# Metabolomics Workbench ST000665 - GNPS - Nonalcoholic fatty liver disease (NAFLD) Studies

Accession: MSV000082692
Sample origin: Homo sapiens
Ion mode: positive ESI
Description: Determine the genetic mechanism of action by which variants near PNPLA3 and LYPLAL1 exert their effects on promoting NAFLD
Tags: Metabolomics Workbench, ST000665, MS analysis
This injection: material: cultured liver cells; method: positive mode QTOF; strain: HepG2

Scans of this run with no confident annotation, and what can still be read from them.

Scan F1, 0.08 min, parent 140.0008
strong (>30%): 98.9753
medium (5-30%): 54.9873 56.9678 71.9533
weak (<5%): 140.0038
Likely inorganic or metal-containing ion. (p = 0.80)

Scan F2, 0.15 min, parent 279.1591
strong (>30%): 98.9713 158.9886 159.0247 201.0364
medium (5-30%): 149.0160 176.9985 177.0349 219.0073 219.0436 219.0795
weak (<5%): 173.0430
Reads as calcium adduct ion (CaC10H27N2O4+). A better scan would help confirm this. (p = 0.70)

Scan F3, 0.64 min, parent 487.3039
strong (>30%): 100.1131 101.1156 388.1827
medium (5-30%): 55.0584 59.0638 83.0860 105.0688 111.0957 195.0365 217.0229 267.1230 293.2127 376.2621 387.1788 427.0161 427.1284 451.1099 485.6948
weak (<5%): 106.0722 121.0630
By mass alone: 100.1131 C6H14N+, 83.0860 C6H11+.

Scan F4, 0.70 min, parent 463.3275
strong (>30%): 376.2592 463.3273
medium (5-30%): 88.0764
Tentative formulas, best first: C25H43N4O4+ 0.23. By mass alone: 88.0764 C4H10NO+.

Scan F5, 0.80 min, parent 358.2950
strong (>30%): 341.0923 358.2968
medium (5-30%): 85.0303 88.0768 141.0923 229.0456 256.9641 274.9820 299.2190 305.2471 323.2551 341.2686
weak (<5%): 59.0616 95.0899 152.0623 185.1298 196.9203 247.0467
Tentative composition C20H40NO4+. This spectrum alone may not be enough to confirm it.

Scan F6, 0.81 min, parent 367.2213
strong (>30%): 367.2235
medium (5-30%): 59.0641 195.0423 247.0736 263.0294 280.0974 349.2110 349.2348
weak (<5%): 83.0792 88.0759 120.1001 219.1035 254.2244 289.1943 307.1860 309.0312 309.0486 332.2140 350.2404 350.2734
Precursor loses H2O to 349.2110. By mass alone: 88.0759 C4H10NO+.

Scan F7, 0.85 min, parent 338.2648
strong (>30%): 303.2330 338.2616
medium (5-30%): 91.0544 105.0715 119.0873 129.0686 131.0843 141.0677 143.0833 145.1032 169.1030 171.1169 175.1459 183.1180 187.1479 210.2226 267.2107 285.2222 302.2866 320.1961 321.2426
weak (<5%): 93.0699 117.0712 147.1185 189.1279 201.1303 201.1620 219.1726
By mass alone: 117.0712 C9H9+, 93.0699 C7H9+, 91.0544 C7H7+.

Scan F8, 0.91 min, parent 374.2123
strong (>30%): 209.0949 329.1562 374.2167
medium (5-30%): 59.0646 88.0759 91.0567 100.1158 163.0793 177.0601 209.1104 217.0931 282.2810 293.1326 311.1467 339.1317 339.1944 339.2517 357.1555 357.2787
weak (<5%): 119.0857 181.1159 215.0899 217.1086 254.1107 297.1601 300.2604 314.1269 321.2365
Precursor loses C2H7N to 329.1562. By mass alone: 119.0857 C9H11+, 88.0759 C4H10NO+.
